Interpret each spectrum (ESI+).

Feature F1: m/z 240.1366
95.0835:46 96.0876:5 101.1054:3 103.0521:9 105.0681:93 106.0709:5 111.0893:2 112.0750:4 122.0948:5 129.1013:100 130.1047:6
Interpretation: Assigned ions: 105.0681 C8H9+, 95.0835 C7H11+. Ion formula probably C16H18NO+. Confidence 0.75. RT 6.3 min.

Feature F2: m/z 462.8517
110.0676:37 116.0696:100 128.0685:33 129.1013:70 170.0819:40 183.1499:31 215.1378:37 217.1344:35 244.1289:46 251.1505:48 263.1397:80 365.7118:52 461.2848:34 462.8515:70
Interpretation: By mass alone: 116.0696 C5H10NO2+. No formula scored well. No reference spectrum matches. RT 5.1 min.

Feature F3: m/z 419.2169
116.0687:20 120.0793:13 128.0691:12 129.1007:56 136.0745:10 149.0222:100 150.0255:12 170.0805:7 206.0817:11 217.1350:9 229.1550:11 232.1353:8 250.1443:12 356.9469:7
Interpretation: By mass alone: 116.0687 C5H10NO2+. No formula scored well. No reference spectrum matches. RT 6.1 min.

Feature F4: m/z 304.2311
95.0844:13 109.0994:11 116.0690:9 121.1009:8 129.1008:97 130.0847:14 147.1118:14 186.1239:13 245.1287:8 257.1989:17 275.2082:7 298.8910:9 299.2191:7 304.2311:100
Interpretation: By mass alone: 116.0690 C5H10NO2+. No formula scored well. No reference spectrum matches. RT 4.6 min.

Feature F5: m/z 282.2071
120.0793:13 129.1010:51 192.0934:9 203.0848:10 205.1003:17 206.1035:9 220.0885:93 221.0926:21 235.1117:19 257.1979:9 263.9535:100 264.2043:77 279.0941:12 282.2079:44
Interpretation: No formula scored well. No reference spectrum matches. RT 4.4 min.

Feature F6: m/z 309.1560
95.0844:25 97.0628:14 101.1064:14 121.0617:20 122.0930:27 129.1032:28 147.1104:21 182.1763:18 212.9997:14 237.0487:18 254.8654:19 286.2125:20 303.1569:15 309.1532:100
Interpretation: Composition C17H22N2NaO2+; not identified further. Another ion of the same compound would help confirm this. RT 7.9 min.

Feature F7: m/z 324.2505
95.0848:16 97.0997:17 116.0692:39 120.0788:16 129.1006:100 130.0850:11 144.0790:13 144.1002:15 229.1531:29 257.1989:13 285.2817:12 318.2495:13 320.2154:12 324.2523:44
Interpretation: By mass alone: 116.0692 C5H10NO2+, 97.0997 C7H13+. No formula scored well. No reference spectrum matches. RT 5.8 min.

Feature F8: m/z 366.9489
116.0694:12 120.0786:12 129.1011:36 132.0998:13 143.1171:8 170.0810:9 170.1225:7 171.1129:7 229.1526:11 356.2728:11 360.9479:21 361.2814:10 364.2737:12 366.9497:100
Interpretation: By mass alone: 116.0694 C5H10NO2+. No formula scored well. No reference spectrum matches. RT 6.2 min.

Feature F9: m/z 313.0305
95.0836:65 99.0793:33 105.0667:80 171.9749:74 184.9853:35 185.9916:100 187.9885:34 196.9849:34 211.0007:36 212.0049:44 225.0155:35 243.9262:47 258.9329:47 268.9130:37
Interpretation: No formula scored well. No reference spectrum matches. RT 7.6 min.

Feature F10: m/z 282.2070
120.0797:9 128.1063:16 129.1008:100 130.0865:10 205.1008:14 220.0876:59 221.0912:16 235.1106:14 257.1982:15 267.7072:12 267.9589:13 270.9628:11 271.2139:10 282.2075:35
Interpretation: By mass alone: 130.0865 C6H12NO2+. No formula scored well. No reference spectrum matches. RT 5.6 min.

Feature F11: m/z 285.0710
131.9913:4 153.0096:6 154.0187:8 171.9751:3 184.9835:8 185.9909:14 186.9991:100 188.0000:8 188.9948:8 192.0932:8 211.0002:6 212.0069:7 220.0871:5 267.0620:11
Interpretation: Fragment formulas: 267.0620 C12H15N2OS2+, 186.9991 C6H7N2OS2+, 184.9835 C6H5N2OS2+, 153.0096 C6H5N2OS+. Tentatively CCCCCC(=O)Nc1c2sscc-2n(C)c1=O (C12H16N2O2S2, [M+H]+). Confidence 0.64. RT 7.5 min.
Possible structures for C12H16N2O2S2 [M+H]+ (probability): CCCCCC(=O)Nc1c2sscc-2n(C)c1=O 64%; CCC(C)CC(=O)Nc1c2sscc-2n(C)c1=O 6%; none of these 30%

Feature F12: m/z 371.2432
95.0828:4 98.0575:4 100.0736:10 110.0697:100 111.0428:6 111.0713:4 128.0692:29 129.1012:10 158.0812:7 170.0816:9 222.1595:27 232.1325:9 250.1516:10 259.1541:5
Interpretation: Formula candidates: C21H31N4O2+ (96% of fragment height). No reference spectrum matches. RT 6.6 min.

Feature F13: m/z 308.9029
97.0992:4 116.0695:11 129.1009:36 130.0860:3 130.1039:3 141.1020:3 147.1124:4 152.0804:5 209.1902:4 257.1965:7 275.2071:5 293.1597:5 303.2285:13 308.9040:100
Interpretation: By mass alone: 97.0992 C7H13+. No formula scored well. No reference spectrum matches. RT 5.1 min.

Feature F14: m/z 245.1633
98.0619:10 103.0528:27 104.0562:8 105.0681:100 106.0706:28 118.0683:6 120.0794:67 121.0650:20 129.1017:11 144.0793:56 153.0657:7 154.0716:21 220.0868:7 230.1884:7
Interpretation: Formula candidates: C15H21N2O+ (61% of fragment height). Top candidate: [M+H]+ of C15H20N2O. If C15H21N2O+: peaks explained: 144.0793 C10H10N+, 129.1017 C6H13N2O+, 121.0650 C8H9O+, 120.0794 C8H10N+, 105.0681 C8H9+, 103.0528 C8H7+. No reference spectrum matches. RT 7.0 min.

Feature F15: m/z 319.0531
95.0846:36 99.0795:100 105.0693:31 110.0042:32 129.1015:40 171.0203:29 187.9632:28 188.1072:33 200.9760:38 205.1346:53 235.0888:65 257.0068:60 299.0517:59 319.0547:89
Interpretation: By mass alone: 105.0693 C8H9+. Formula candidates: C15H15N2O2S2+ (75% of fragment height). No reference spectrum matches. RT 8.0 min.

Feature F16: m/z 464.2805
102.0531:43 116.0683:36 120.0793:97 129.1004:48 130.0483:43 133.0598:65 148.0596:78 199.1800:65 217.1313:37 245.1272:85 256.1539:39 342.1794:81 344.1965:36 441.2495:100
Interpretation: By mass alone: 116.0683 C5H10NO2+, 102.0531 C4H8NO2+. No formula scored well. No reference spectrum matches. RT 6.4 min.

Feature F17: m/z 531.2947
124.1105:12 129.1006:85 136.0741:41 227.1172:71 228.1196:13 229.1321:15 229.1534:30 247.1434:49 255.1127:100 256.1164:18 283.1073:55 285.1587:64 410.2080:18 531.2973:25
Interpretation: No formula scored well. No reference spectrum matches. RT 6.4 min.

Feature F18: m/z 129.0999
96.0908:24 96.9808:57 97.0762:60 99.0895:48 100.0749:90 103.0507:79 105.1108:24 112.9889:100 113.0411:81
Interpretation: Precursor loses CH2O to 99.0895. By mass alone: 99.0895 C5H11N2+. No formula scored well. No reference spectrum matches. RT 6.3 min.

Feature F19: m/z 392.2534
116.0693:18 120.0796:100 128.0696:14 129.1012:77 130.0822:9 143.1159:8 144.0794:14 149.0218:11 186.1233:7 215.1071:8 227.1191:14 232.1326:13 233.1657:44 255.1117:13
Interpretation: [M+H]+ of C21H33N3O4; a weak lead is Phe-Leu-Leu, CC(C)CC(NC(=O)C(CC(C)C)NC(=O)C(N)Cc1ccccc1)C(=O)O or something close to it. A better scan would help confirm this. Confidence 0.52. RT 6.8 min.
Possible structures for C21H33N3O4 [M+H]+ (probability): Phe-Leu-Leu, CC(C)CC(NC(=O)C(CC(C)C)NC(=O)C(N)Cc1ccccc1)C(=O)O 30%; Phe-Leu-Ile, CCC(C)C(NC(=O)C(CC(C)C)NC(=O)C(N)Cc1ccccc1)C(=O)O 12%; Phe-Ile-Leu, CCC(C)C(NC(=O)C(N)Cc1ccccc1)C(=O)NC(CC(C)C)C(=O)O 8%; Phe-Ile-Ile, CCC(C)C(NC(=O)C(NC(=O)C(N)Cc1ccccc1)C(C)CC)C(=O)O 5%; none of these 45%

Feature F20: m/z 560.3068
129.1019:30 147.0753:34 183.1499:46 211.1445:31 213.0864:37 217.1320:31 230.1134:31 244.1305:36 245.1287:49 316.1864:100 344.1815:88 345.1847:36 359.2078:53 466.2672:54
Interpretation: C28H42N5O7+; most likely C28H41N5O7 as [M+H]+. No structure assigned. A better scan would help confirm this. Confidence 0.89. RT 4.9 min.
Possible structures for C28H41N5O7 [M+H]+ (probability): CCC(C)C(NC(=O)C1CCCN1C(=O)C(Cc1ccccc1)NC(=O)C1CCCN1)C(=O)NC(CO)C(=O)O (in silico) 10%; none of these 90%

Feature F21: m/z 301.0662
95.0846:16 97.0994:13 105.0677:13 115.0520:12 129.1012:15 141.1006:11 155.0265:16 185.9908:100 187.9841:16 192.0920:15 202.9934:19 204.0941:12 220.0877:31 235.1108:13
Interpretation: By mass alone: 97.0994 C7H13+. Formula candidates: C12H17N2O3S2+ (82% of fragment height). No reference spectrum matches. RT 7.0 min.

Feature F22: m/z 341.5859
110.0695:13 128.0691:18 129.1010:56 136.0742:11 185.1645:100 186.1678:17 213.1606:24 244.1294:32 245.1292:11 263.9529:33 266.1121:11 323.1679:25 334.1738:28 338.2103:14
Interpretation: No formula scored well. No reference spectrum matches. RT 4.4 min.

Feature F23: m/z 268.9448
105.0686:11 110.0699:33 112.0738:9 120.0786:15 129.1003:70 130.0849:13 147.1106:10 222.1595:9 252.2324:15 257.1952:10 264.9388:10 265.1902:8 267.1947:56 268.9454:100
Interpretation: No formula scored well. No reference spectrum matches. RT 3.9 min.

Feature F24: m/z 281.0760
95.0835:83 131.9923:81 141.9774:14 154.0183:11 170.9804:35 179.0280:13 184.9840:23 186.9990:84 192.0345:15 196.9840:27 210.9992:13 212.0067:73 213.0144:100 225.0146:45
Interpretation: Precursor loses C4H8 to 225.0146, C5H8 to 213.0144. Formula candidates: C13H17N2OS2+ (94% of fragment height). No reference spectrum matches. RT 8.2 min.

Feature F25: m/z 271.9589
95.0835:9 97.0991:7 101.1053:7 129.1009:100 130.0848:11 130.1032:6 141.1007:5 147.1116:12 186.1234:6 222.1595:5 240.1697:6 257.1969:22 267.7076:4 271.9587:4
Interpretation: No formula scored well. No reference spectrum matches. RT 5.6 min.

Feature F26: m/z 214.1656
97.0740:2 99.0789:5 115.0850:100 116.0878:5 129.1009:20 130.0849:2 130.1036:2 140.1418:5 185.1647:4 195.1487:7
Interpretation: By mass alone: 140.1418 C9H18N+, 115.0850 C5H11N2O+. No formula scored well. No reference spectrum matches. RT 4.8 min.

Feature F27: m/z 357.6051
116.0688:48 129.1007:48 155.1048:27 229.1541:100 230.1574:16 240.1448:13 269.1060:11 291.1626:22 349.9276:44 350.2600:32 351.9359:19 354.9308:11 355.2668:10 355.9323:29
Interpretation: By mass alone: 116.0688 C5H10NO2+. No formula scored well. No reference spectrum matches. RT 5.3 min.

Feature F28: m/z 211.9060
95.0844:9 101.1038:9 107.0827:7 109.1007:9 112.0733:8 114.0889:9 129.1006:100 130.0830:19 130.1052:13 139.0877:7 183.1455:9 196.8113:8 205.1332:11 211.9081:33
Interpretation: No formula scored well. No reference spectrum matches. RT 6.1 min.

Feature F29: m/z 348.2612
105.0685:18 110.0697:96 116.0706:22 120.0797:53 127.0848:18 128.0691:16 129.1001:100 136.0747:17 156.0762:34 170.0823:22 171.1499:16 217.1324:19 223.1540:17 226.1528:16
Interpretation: By mass alone: 116.0706 C5H10NO2+. Formula candidates: C20H34N3O2+ (84% of fragment height). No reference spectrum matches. RT 4.3 min.

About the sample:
Species: Xenorhabdus
MS platform: impact
Preparation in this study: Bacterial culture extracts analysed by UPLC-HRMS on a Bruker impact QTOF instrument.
Project: Xenorhabdus Photorhabdus GoetheUni
Tags: Xenorhabdus, Photorhabus
